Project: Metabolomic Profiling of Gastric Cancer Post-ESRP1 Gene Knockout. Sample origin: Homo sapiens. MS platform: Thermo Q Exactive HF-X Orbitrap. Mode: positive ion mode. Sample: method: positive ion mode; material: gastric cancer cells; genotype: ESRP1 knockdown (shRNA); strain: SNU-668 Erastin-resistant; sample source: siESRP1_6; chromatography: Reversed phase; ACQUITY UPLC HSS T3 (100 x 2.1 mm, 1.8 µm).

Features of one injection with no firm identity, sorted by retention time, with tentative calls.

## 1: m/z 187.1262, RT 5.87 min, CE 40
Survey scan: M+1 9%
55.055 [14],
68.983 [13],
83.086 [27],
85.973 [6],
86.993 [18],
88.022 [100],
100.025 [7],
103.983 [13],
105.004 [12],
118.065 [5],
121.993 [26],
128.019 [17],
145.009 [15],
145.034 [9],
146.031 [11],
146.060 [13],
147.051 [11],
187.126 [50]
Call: Best ion formula, uncertain: C9H19N2S+. The call may need more than this one scan.

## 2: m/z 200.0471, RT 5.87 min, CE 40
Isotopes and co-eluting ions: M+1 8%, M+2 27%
58.954 [6],
69.070 [3],
76.964 [11],
99.980 [11],
117.040 [7],
117.991 [20],
118.065 [11] <C8H8N+ (CH3ClO2 lost)>,
119.073 [11] <C8H9N+•>,
136.001 [7],
137.021 [4],
154.042 [100] <C8H9ClN+ (CH2O2 lost)>,
155.048 [6],
160.038 [3],
190.988 [4]
Call: Tentatively Fenclonine, NC(Cc1ccc(Cl)cc1)C(=O)O (C9H10ClNO2, [M+H]+).
Ranked candidates for C9H10ClNO2 [M+H]+: 0.54 Fenclonine, NC(Cc1ccc(Cl)cc1)C(=O)O | 0.07 2-Chloro-phenylalanine, NC(Cc1ccccc1Cl)C(=O)O | 0.05 3-chloro-phenylalanine, NC(Cc1cccc(Cl)c1)C(=O)O | 0.34 something else

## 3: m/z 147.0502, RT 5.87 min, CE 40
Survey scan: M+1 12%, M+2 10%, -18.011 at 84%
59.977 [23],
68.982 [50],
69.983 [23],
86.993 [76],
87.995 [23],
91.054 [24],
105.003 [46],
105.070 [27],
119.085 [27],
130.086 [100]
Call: Reads as magnesium adduct ion (MgC4H11O4+).

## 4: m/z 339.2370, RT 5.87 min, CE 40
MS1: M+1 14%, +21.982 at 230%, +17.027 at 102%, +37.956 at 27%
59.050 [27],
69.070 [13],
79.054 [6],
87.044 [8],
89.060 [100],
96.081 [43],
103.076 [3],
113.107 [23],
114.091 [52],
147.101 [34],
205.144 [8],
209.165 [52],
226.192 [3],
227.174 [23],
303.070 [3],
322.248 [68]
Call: Ion formula C16H35O7+; adduct and structure open. A better scan would help confirm this. Some main peaks are unassigned, so the spectrum may be mixed.

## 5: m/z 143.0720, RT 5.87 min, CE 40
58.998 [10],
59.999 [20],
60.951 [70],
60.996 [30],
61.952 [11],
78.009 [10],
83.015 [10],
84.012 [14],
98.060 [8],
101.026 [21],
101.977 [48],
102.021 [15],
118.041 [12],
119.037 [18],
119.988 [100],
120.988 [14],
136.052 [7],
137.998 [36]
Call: No formula scored well. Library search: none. The spectrum may be mixed.

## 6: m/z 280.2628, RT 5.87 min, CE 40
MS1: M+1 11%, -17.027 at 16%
55.055 [39] <C4H7+>,
57.070 [24] <C4H9+>,
59.050 [25] <C3H7O+>,
67.055 [31] <C5H7+>,
69.070 [50] <C5H9+>,
81.070 [41] <C6H9+>,
83.086 [32] <C6H11+>,
89.060 [88],
95.086 [38] <C7H11+>,
97.101 [15] <C7H13+>,
107.086 [22] <C8H11+>,
109.101 [25] <C8H13+>,
123.117 [14] <C9H15+>,
149.024 [48],
150.027 [57],
245.226 [31] <C18H29+ (H2O + NH3 lost)>,
263.237 [46] <C18H31O+ (NH3 lost)>,
280.263 [100] <C18H34NO+ (precursor)>
Call: Ion formula C18H34NO+; adduct and structure open.

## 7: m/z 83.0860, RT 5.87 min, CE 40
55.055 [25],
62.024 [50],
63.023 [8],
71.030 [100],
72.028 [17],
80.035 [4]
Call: By mass alone: 55.055 C4H7+. No formula scored well. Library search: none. The spectrum may be mixed.

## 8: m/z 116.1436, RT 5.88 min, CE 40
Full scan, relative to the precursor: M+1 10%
70.066 [26],
74.097 [100] <C4H12N+ (C3H6 lost)>,
75.100 [4],
116.143 [77] <C7H18N+ (precursor)>
Call: Likely formula C7H17N ([M+H]+, ion C7H18N+). Likely class: Organonitrogen compounds.
Ranked candidates for C7H17N [M+H]+: 0.17 Butylisopropylamine, CCCCNC(C)C | 0.03 methanidyl(dipropyl)azanium, [CH2-][NH+](CCC)CCC | 0.80 something else

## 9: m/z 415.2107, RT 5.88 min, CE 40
59.050 [16] <C3H7O+>,
87.044 [4],
89.060 [55],
91.055 [6] <C7H7+>,
119.086 [100] <C9H11+>,
120.089 [7],
147.101 [29] <C7H15O3+>,
148.105 [4],
205.143 [12] <C10H21O4+>,
263.183 [3],
397.278 [8],
398.283 [4]
Call: Best ion formula, uncertain: C24H31O6+. A better scan would help confirm this. The spectrum may be mixed.

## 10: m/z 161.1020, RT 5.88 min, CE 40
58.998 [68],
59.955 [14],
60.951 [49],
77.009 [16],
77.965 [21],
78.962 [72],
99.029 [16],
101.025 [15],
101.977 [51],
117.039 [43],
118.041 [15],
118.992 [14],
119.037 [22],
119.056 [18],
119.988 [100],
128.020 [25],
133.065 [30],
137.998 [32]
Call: No formula scored well. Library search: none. The spectrum may be mixed.

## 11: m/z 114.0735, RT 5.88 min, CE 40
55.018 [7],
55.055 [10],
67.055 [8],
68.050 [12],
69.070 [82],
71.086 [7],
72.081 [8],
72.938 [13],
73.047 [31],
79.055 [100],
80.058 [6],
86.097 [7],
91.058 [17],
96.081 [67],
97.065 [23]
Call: No formula scored well. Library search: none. The spectrum may be mixed.

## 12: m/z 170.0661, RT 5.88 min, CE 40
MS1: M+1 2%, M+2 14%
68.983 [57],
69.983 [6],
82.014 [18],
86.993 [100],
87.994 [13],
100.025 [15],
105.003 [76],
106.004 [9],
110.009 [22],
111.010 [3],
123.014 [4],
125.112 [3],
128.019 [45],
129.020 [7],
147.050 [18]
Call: Reads as magnesium adduct ion (MgC6H12NO3+).

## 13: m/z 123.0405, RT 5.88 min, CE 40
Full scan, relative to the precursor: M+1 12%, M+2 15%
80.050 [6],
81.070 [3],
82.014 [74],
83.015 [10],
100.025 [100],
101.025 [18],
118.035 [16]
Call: Reads as magnesium adduct ion (MgC4H7N2O+).

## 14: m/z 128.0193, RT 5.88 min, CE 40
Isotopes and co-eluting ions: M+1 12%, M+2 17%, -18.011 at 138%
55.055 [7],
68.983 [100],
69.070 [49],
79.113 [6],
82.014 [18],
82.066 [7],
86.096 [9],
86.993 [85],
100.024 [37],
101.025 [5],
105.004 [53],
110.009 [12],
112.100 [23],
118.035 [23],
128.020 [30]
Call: Reads as magnesium adduct ion (MgC3H6NO3+).

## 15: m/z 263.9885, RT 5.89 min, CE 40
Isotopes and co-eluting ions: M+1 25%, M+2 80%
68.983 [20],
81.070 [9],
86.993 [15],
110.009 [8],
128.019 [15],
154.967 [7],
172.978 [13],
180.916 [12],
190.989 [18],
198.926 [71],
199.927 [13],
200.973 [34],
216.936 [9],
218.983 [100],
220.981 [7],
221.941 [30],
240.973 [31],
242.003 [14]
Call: Reads as inorganic or metal-containing ion.
